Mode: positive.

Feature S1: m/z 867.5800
184.0150 [107] [C7H7NO3P+]
585.5385 [93]
607.5199 [124]
627.5646 [110]
655.6243 [71]
656.5549 [416] [C42H74NO4+]
682.6307 [179]
688.5338 [64]
689.4589 [269]
729.4799 [146] [C38H70N2O9P+ (C9H14O lost)]
769.5991 [139]
807.4783 [68]
808.5005 [57]
809.6743 [53]
831.6765 [92]
835.6617 [52]
849.5740 [999] [C47H82N2O9P+ (H2O lost)]
850.6155 [87]
Result: Tentative composition C47H84N2O10P+. Another ion of the same compound would help confirm this. Confidence 0.52. It comes off at 28.7 min.

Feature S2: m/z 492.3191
210.1365 [156]
211.0939 [34]
219.1160 [27]
227.2340 [56]
270.2215 [405]
286.2314 [293]
288.2474 [124]
434.3275 [27]
435.2424 [129]
436.2707 [446] [C25H41O4P+•]
447.4311 [40]
455.4337 [37]
456.3864 [72]
473.4838 [116]
474.4025 [405]
475.3157 [999] [C28H46NO3P+•]
476.1057 [31]
483.5501 [30]
Result: Tentative composition C28H47NO4P+. Another ion of the same compound would help confirm this. Confidence 0.55. It comes off at 29.8 min.

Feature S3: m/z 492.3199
244.2142 [33]
254.2663 [41]
264.2966 [26]
270.2440 [120]
286.2444 [30]
310.3279 [19]
316.3884 [23]
418.3439 [18]
419.2658 [32]
422.1843 [39]
435.2517 [51]
436.2254 [332]
437.1799 [38]
446.3858 [28]
457.4139 [19]
474.2596 [319]
475.2927 [999] [C28H44O4P+ (NH3 lost)]
483.2352 [36]
Result: Tentative composition C28H47NO4P+. Another ion of the same compound would help confirm this. Confidence 0.76. It comes off at 31.7 min.

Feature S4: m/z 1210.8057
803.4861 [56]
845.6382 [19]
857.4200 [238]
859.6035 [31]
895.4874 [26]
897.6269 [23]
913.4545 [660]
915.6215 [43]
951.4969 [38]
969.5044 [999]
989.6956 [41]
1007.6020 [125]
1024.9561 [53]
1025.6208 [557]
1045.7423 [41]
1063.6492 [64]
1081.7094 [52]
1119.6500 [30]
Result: C61H109N11NaO12+; most likely C61H109N11O12 as [M+Na]+. No structure assigned. It comes off at 34.5 min.

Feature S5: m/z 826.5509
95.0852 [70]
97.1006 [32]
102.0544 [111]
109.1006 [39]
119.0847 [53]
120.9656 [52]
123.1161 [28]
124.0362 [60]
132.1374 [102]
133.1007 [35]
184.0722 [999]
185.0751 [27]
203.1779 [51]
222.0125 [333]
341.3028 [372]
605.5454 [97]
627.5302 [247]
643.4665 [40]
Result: Low-mass fragments fit 132.1374 C7H18NO+, 119.0847 C9H11+, 102.0544 C4H8NO2+, 95.0852 C7H11+. Formula: undetermined. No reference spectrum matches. It comes off at 34.7 min.

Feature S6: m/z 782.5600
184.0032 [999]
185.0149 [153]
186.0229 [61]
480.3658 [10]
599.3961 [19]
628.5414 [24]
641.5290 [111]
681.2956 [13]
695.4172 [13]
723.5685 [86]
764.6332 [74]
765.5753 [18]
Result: Tentative composition C42H82NNaO8P+. Another ion of the same compound would help confirm this. Confidence 0.81. It comes off at 33.8 min.

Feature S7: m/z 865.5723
184.0413 [43]
481.2465 [40]
509.3030 [57]
592.5723 [36]
605.5792 [87]
654.6133 [135]
666.6382 [39]
679.5823 [131] [C42H79O6+ (C3H7O7P lost)]
680.5924 [999]
764.5761 [58]
778.4968 [77]
809.4509 [44]
819.6384 [95]
829.5042 [45]
830.6364 [39]
836.7048 [46]
847.6240 [322]
848.7139 [102]
Result: Probably PI 36:1, C45H85O13P, as [M+H]+. Another ion of the same compound would help confirm this. Confidence 0.88. It comes off at 30.8 min.

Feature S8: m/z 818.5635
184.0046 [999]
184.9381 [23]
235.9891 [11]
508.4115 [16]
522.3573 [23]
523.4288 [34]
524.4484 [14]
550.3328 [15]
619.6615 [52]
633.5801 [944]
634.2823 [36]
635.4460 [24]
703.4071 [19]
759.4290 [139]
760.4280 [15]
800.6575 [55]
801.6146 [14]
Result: Tentative composition C47H81NO8P+. It comes off at 35.3 min.

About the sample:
Species: Homo sapiens
Instrument: LTQ Orbitrap Velos
Preparation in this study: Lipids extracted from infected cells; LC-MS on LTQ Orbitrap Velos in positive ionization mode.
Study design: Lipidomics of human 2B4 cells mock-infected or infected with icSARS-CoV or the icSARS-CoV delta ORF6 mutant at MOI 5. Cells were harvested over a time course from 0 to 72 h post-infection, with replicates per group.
This injection: dose: MOI 5; strain: 2B4; time: 0 h post-infection; material: cells; method: lipidomics, positive ionization, LTQ Orbitrap Velos; treatment: icSARS-CoV infection
Project: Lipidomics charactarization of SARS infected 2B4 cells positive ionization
